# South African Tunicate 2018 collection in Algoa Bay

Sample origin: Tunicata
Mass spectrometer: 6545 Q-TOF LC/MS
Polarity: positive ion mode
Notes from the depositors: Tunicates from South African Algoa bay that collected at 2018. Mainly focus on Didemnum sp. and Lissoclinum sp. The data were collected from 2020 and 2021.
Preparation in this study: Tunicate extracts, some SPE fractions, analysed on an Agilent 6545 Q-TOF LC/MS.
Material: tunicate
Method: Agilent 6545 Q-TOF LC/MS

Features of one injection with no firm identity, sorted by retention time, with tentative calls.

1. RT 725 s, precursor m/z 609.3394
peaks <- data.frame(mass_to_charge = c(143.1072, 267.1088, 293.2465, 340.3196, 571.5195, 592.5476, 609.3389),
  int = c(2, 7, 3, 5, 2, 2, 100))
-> [M+Na]+ of C34H50O8; best candidate, uncertain: Cc1cc(CCC(=O)OCCOCCOCCOC(=O)CCc2cc(C)c(O)c(C(C)(C)C)c2)cc(C(C)(C)C)c1O. Likely class: Benzene and substituted derivatives. This ion alone may not settle the call. Confidence 0.66.

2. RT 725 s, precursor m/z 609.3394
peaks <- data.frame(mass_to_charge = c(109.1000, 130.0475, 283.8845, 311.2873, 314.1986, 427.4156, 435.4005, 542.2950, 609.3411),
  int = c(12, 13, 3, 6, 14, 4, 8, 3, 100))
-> Composition C34H50NaO8+; not identified further. This ion alone may not settle the call.

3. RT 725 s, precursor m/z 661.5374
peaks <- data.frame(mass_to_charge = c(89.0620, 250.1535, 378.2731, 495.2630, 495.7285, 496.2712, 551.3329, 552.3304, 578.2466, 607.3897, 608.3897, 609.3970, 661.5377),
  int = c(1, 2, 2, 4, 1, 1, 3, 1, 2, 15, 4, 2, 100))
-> Best ion formula, uncertain: C39H74NaO6+. A better scan would help confirm this.

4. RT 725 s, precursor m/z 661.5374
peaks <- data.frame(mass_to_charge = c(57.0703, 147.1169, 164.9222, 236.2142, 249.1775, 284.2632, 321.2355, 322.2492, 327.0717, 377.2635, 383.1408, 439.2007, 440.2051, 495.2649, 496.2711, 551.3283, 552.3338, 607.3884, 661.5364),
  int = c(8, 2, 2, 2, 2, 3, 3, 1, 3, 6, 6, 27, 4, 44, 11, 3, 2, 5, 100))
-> Best ion formula, uncertain: C39H74NaO6+.

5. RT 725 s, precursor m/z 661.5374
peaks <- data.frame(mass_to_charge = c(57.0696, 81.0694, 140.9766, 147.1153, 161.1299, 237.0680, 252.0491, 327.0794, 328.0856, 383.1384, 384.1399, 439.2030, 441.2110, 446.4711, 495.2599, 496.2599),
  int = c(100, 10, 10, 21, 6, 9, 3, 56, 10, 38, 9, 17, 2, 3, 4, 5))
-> Best ion formula, uncertain: C39H74NaO6+. A better scan would help confirm this. Confidence 0.74.

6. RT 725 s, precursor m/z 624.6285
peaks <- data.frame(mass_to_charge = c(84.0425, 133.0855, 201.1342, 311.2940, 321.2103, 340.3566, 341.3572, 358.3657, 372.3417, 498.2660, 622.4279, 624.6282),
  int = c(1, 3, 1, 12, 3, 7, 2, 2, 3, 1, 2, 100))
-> Best ion formula, uncertain: C40H82NO3+. Confidence 0.84.
Structure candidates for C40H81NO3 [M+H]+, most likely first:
2-[2-hydroxyethyl(octadecyl)amino]ethyl octadecanoate, CCCCCCCCCCCCCCCCCCN(CCO)CCOC(=O)CCCCCCCCCCCCCCCCC (22%)
2-(20-aminoicosoxy)ethyl octadecanoate, CCCCCCCCCCCCCCCCCC(=O)OCCOCCCCCCCCCCCCCCCCCCCCN (3%)
other (75%)

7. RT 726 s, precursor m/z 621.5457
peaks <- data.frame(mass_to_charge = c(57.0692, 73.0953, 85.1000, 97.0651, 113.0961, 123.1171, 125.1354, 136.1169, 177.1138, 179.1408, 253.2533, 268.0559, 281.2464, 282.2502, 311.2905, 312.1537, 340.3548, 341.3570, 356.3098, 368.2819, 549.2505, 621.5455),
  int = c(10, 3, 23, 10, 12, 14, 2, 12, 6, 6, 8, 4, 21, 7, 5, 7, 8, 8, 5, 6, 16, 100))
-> Best ion formula, uncertain: C39H73O5+.

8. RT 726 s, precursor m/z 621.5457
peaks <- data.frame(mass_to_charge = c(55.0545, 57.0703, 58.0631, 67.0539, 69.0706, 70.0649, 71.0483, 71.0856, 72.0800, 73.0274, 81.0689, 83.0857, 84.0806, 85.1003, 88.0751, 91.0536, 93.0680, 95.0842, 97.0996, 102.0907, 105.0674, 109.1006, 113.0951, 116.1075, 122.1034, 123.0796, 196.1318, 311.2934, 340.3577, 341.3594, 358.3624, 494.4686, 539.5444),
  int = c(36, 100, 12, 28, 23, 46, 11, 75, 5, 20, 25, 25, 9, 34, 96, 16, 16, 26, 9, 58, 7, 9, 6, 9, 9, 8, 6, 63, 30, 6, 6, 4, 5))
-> Fragments with one fitting formula: 88.0751 C4H10NO+, 71.0856 C5H11+, 70.0649 C4H8N+, 57.0703 C4H9+, 55.0545 C4H7+. No confident formula. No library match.

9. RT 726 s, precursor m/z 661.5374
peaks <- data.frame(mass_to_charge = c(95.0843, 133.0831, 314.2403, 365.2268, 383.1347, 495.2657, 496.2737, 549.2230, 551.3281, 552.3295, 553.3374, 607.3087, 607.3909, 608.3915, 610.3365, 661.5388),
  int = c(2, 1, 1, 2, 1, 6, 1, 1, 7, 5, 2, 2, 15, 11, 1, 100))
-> Best ion formula, uncertain: C39H74NaO6+. A better scan would help confirm this.

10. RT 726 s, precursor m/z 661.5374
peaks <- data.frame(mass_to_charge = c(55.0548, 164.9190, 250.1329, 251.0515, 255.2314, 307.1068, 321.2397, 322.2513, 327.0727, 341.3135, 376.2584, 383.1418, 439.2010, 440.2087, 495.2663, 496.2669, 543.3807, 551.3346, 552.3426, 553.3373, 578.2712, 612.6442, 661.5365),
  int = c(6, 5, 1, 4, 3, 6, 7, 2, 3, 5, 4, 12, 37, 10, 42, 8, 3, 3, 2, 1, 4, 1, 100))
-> Best ion formula, uncertain: C39H74NaO6+. A better scan would help confirm this. Much of the strong signal is not assigned to this ion.

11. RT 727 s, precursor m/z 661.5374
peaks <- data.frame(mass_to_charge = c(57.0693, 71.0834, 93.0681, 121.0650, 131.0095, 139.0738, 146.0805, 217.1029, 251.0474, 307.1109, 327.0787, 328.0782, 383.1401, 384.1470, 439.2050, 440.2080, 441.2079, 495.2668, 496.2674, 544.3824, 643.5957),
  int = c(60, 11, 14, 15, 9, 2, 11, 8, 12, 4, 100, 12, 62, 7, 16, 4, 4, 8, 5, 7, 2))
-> Best ion formula, uncertain: C39H74NaO6+. A better scan would help confirm this.

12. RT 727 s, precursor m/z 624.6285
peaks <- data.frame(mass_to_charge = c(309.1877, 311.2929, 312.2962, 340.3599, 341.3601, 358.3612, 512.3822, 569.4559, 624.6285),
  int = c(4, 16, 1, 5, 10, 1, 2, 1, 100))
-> Composition C40H82NO3+; not identified further. A better scan would help confirm this.

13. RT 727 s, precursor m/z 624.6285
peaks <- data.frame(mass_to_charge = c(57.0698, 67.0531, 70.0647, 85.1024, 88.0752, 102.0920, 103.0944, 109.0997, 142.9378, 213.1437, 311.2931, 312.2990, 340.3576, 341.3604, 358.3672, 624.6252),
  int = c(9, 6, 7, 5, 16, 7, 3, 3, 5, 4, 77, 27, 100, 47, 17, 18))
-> [M+H]+ of C40H81NO3; probably 2-[2-hydroxyethyl(octadecyl)amino]ethyl octadecanoate, CCCCCCCCCCCCCCCCCCN(CCO)CCOC(=O)CCCCCCCCCCCCCCCCC or a near isomer. Likely class: Fatty Acyls. Confidence 0.70.
Structure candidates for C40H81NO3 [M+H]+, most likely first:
2-[2-hydroxyethyl(octadecyl)amino]ethyl octadecanoate, CCCCCCCCCCCCCCCCCCN(CCO)CCOC(=O)CCCCCCCCCCCCCCCCC (70%)
other (30%)

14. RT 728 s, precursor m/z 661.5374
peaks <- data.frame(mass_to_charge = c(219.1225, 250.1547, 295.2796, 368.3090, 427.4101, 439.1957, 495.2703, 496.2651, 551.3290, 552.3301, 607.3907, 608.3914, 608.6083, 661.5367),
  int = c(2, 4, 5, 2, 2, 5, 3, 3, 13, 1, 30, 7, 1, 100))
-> Best ion formula, uncertain: C39H74NaO6+. A better scan would help confirm this.

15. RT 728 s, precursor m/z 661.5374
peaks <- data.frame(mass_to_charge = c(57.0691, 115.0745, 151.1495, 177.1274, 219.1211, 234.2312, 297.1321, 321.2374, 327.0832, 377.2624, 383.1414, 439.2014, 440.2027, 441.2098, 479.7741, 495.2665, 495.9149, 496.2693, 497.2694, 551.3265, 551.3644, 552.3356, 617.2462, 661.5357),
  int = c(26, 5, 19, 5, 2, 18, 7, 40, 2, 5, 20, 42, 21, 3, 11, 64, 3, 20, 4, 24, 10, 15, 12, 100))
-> Best ion formula, uncertain: C39H74NaO6+. Much of the strong signal is not assigned to this ion.

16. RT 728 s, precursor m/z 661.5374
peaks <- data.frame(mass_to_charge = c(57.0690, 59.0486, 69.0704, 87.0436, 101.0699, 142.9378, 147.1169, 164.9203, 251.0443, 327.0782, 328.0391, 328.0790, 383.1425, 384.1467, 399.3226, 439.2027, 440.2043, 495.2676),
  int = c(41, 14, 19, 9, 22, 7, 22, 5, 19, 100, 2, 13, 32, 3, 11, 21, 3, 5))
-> Best ion formula, uncertain: C39H74NaO6+. A better scan would help confirm this.
